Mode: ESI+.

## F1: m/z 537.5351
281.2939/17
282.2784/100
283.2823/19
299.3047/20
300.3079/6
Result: Tentative composition C34H69N2O2+. This scan alone may not settle the call. Elutes at 716 s.

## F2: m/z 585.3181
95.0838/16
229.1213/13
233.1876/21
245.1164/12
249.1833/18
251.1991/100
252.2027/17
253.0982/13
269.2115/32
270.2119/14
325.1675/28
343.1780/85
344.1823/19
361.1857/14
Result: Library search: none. No confident formula. Low-mass fragments fit 95.0838 C7H11+. Elutes at 378 s.

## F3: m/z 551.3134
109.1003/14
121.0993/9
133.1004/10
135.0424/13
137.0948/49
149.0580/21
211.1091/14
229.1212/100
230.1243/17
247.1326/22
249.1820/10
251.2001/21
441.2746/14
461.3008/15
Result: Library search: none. No confident formula. Low-mass fragments fit 133.1004 C10H13+, 121.0993 C9H13+, 109.1003 C8H13+. Elutes at 416 s.

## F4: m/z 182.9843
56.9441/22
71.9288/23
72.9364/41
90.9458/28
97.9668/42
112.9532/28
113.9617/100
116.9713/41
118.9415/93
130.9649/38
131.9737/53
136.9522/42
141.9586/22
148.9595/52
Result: Reads as inorganic or metal-containing ion. (p = 0.80). Elutes at 802 s.

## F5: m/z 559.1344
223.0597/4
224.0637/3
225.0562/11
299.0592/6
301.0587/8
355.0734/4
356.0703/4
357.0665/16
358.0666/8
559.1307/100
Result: Reads as siloxane background ion. This scan alone may not settle the call. (p = 0.93). Elutes at 537 s.

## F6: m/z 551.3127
109.0992/16 = C8H13+
121.0994/16 = C9H13+
135.0436/12 = C8H7O2+
137.0936/36
149.0589/30 = C9H9O2+
211.1091/17 = C15H15O+
215.1775/13 = C16H23+
229.1207/100 = C15H17O2+
230.1228/14
231.1333/12 = C13H20NaO2+
233.1876/18 = C16H25O+
247.1309/23 = C15H19O3+
251.2018/29
441.2743/14 = C24H42O5P+
Result: Tentative composition C28H49NaO7P+. This ion alone may not settle the call. (p = 0.68). Elutes at 415 s.

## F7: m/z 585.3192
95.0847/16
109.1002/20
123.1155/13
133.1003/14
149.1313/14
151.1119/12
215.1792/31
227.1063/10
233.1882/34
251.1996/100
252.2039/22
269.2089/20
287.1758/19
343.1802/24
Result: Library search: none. No confident formula. Low-mass fragments fit 149.1313 C11H17+, 133.1003 C10H13+, 123.1155 C9H15+, 109.1002 C8H13+, 95.0847 C7H11+. Elutes at 375 s.

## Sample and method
Source given for the study: food metagenome
Mass spectrometer: maXis
Food category: food_source_plant
Extract: ethanol-water (19:1)
Material: Candy_NFS
Setting: solid material, frozen
Method: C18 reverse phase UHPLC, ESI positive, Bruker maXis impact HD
Data set: GFOP - Food - Beverage - Data set 1
